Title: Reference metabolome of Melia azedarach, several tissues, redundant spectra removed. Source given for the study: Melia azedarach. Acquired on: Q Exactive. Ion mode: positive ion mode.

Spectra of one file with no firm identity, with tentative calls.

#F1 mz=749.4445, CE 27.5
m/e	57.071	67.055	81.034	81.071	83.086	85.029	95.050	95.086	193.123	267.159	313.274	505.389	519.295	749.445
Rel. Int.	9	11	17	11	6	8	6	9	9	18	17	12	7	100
ion	C4H9+	C5H7+	C5H5O+	C6H9+	C6H11+	C4H5O2+	C6H7O+	C7H11+	C12H17O2+	C15H23O4+	C19H37O3+	-	-	precursor
Assignment: C39H66NaO12+; most likely C39H66O12 as [M+Na]+. No structure assigned.

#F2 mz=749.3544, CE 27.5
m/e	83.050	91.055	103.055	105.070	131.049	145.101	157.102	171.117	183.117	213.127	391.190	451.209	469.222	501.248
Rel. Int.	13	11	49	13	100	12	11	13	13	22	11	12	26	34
ion	C5H7O+	C7H7+	C8H7+	C8H9+	C9H7O+	C11H13+	C12H13+	C13H15+	C14H15+	C15H17O+	-	-	C27H33O7+	C28H37O8+
Assignment: C42H53O12+; most likely C42H52O12 as [M+H]+. No structure assigned.

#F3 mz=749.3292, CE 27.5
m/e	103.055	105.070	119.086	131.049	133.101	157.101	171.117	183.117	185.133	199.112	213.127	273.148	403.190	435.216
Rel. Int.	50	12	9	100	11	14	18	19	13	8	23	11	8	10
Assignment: Formula candidates: C38H54O13P+ 0.26; C43H50NaO10+ 0.10. Low-mass fragments fit 171.117 C13H15+, 157.101 C12H13+, 133.101 C10H13+, 119.086 C9H11+, 105.070 C8H9+, 103.055 C8H7+.

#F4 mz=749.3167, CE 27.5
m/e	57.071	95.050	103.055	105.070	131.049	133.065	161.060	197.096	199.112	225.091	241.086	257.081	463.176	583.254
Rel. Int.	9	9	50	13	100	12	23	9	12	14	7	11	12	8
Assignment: Formula candidates: C41H49O13+ 0.74. If right, neutral C41H48O13, [M+H]+. Under C41H49O13+: fragments: 583.254 C32H39O10+, 463.176 C27H27O7+, 257.081 C15H13O4+, 241.086 C15H13O3+, 225.091 C15H13O2+, 199.112 C14H15O+, 197.096 C14H13O+, 161.060 C10H9O2+, 133.065 C9H9O+, 131.049 C9H7O+, 105.070 C8H9+, 103.055 C8H7+, 95.050 C6H7O+, 57.071 C4H9+.

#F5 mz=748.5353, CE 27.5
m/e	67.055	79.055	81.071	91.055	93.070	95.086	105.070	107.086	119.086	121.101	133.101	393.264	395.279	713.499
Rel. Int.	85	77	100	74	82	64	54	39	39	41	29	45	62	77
ion	C5H7+	C6H7+	C6H9+	C7H7+	C7H9+	C7H11+	C8H9+	C8H11+	C9H11+	C9H13+	C10H13+	C23H37O5+	C23H39O5+	C43H69O8+
Assignment: Best ion formula, uncertain: C43H74NO9+.

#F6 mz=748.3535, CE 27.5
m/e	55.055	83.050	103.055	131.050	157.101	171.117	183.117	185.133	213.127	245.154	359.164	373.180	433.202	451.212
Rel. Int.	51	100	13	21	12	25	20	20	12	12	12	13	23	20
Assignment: Low-mass fragments fit 171.117 C13H15+, 157.101 C12H13+, 103.055 C8H7+, 83.050 C5H7O+.

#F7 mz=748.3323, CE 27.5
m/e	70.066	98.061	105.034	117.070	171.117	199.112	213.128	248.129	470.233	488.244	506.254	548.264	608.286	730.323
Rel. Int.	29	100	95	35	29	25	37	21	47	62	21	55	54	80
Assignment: Formula candidates: C41H50NO12+ 0.72. If right, neutral C41H49NO12, [M+H]+. Under C41H50NO12+: fragments: 730.323 C41H48NO11+, 608.286 C34H42NO9+, 548.264 C32H38NO7+, 506.254 C30H36NO6+, 488.244 C30H34NO5+, 470.233 C30H32NO4+, 248.129 C14H18NO3+, 213.128 C15H17O+, 199.112 C14H15O+, 171.117 C13H15+, 117.070 C9H9+, 105.034 C7H5O+, 98.061 C5H8NO+, 70.066 C4H8N+. Precursor loses H2O to 730.323.

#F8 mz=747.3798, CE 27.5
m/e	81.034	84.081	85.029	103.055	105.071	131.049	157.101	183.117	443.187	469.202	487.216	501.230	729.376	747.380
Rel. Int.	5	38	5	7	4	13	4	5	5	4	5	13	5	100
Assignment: Low-mass fragments fit 157.101 C12H13+, 105.071 C8H9+, 103.055 C8H7+, 84.081 C5H10N+, 81.034 C5H5O+.
